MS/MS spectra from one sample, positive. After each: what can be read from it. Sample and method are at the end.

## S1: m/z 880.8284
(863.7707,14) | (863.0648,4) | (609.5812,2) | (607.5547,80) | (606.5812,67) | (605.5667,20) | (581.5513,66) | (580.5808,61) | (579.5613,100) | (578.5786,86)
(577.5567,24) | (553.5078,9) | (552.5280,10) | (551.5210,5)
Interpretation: Tentative composition C55H108NO6+. The selected precursor is its M+2 isotope peak. (p = 0.77). RT = 1723 s

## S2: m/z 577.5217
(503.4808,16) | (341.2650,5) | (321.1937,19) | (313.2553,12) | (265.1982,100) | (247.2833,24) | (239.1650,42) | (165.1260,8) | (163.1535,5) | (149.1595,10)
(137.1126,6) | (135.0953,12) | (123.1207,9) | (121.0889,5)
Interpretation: Tentative composition C37H69O4+. A better scan would help confirm this. Much of the strong signal is not assigned to this ion. RT = 1735 s

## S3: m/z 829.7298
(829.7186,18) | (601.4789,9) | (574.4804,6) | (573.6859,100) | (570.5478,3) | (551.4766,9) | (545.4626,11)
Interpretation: Composition C51H98NaO6+; not identified further. A better scan would help confirm this. RT = 1702 s

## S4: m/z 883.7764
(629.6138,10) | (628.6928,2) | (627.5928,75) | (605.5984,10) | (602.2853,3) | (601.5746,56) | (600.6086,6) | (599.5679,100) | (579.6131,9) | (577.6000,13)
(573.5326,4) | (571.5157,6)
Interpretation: Composition C55H104NaO6+; not identified further. A better scan would help confirm this. RT = 1732 s

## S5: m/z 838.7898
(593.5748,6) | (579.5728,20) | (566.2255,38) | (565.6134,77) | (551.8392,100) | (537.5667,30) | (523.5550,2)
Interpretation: Tentative composition C52H104NO6+. Much of the strong signal is not assigned to this ion. RT = 1712 s

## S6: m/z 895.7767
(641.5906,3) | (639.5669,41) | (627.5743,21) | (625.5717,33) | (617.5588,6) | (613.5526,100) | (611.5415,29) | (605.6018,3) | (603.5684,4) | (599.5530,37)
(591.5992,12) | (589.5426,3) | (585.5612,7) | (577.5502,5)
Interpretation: Composition C56H104NaO6+; not identified further. A better scan would help confirm this. RT = 1711 s

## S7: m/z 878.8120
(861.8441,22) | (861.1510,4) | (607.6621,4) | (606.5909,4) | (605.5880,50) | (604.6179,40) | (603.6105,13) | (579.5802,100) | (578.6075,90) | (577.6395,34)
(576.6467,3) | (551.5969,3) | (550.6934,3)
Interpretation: Composition C55H106NO6+; not identified further. The selected precursor is its M+2 isotope peak. RT = 1695 s

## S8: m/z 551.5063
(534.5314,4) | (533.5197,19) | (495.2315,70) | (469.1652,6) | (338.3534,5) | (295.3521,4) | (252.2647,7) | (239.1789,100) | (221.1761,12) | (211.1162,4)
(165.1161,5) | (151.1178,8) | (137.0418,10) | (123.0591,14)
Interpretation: Tentative composition C35H67O4+. A better scan would help confirm this. RT = 1737 s

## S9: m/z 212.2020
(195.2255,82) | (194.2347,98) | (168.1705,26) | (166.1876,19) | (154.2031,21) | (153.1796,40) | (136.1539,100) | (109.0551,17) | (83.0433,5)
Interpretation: Tentative composition C13H26NO+. Much of the strong signal is not assigned to this ion. RT = 1718 s

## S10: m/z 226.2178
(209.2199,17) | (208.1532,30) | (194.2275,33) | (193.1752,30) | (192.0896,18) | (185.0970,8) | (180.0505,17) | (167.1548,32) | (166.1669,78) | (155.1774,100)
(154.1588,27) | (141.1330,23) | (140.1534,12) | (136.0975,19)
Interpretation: Tentative composition C14H28NO+. A better scan would help confirm this. Much of the strong signal is not assigned to this ion. RT = 1714 s

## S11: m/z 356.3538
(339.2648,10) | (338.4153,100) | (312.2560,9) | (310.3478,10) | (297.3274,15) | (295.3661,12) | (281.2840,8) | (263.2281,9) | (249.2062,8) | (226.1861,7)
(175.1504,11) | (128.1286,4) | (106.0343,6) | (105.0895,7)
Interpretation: Tentative composition C22H46NO2+. Much of the strong signal is not assigned to this ion. RT = 1706 s

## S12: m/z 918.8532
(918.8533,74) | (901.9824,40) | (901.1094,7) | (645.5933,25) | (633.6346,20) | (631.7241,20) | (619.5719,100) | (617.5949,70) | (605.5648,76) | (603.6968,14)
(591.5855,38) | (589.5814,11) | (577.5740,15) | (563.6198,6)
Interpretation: Composition C58H112NO6+; not identified further. RT = 1736 s

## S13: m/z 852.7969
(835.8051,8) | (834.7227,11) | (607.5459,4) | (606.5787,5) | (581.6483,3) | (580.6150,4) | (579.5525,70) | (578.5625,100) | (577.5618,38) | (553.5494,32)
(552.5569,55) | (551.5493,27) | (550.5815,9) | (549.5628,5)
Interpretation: Tentative composition C53H104NO6+. The selected precursor is its M+2 isotope peak. RT = 1697 s

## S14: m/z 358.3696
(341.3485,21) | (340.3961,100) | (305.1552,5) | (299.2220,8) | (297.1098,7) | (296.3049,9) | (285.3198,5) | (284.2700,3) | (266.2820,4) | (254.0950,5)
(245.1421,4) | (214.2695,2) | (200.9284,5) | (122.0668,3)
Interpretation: Composition C22H48NO2+; not identified further. RT = 1728 s

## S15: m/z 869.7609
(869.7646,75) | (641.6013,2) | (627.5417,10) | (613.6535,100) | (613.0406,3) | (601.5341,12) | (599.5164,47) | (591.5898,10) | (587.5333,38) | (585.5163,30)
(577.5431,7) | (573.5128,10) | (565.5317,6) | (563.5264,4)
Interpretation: Composition C54H102NaO6+; not identified further. A better scan would help confirm this. RT = 1711 s

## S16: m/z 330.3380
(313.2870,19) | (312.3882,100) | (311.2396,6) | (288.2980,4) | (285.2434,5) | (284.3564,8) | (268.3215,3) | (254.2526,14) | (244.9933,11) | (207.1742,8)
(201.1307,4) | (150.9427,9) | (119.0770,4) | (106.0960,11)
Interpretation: Tentative composition C20H44NO2+. Much of the strong signal is not assigned to this ion. RT = 1716 s

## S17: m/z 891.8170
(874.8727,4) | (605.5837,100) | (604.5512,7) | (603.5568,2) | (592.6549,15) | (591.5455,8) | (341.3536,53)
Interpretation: Tentative composition C55H107N2O6+. This ion alone may not settle the call. RT = 1698 s

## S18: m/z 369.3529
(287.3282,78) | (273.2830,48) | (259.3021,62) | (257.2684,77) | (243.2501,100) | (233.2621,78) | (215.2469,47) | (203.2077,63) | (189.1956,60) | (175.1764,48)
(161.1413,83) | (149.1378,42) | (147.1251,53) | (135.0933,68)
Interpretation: Composition C27H45+; not identified further. A better scan would help confirm this. Much of the strong signal is not assigned to this ion. RT = 1717 s

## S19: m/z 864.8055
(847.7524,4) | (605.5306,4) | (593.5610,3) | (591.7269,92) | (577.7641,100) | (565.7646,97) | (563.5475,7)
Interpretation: Tentative composition C54H106NO6+. RT = 1705 s

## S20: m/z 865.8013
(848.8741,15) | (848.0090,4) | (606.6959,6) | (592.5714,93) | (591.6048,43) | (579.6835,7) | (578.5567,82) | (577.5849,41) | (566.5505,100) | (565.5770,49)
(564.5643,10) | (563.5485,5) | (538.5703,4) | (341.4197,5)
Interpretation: Tentative composition C53H105N2O6+. A better scan would help confirm this. RT = 1702 s

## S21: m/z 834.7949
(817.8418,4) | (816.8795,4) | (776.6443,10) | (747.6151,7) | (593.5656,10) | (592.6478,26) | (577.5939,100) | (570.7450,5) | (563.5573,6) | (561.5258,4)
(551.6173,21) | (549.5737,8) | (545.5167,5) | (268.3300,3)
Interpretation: Tentative composition C53H104NO5+. RT = 1734 s.
Peaks: 545.5167: C33H69O5+; 551.6173: C38H79O+; 577.5939: C39H77O2+

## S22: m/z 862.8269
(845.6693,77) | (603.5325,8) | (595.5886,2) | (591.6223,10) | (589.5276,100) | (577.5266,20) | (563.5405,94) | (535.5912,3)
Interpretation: Tentative composition C55H108NO5+. Much of the strong signal is not assigned to this ion. RT = 1738 s

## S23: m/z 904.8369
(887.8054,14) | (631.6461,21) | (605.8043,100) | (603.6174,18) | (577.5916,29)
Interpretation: Tentative composition C57H110NO6+. RT = 1719 s

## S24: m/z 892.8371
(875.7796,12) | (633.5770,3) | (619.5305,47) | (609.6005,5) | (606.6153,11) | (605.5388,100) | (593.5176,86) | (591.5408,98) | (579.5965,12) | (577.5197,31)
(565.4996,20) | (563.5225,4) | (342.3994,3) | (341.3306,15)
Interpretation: Composition C56H110NO6+; not identified further. RT = 1732 s

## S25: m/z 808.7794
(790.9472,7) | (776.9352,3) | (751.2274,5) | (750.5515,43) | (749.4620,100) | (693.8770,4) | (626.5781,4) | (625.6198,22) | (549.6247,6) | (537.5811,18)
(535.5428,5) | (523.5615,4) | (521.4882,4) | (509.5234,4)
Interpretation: Tentative composition C51H102NO5+. Much of the strong signal is not assigned to this ion. RT = 1737 s

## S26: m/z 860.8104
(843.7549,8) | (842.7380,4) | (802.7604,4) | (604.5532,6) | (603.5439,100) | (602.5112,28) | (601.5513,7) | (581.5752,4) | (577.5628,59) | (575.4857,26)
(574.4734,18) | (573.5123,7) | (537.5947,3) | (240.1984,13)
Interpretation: Tentative composition C55H106NO5+. A better scan would help confirm this. RT = 1733 s

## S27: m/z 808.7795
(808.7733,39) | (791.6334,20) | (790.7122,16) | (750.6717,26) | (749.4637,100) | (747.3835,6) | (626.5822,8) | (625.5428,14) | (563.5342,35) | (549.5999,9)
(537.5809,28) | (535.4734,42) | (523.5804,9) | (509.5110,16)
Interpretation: Tentative composition C51H102NO5+. Much of the strong signal is not assigned to this ion. RT = 1714 s

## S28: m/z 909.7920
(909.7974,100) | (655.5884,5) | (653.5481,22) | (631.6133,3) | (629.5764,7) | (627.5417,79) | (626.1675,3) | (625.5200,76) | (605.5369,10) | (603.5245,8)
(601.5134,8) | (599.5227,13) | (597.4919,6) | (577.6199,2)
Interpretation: Composition C57H106NaO6+; not identified further. A better scan would help confirm this. RT = 1730 s

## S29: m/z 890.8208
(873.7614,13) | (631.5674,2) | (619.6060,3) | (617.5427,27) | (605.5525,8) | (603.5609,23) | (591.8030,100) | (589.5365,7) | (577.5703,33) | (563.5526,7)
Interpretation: Tentative composition C56H108NO6+. Much of the strong signal is not assigned to this ion. RT = 1707 s

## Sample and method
Organism or sample type: Homo sapiens
Acquired on: LTQ Orbitrap Velos
Treatment: viral protein NSP8 plasmid
Time: 48 h
Material: cells
Strain: HEK293T
Project: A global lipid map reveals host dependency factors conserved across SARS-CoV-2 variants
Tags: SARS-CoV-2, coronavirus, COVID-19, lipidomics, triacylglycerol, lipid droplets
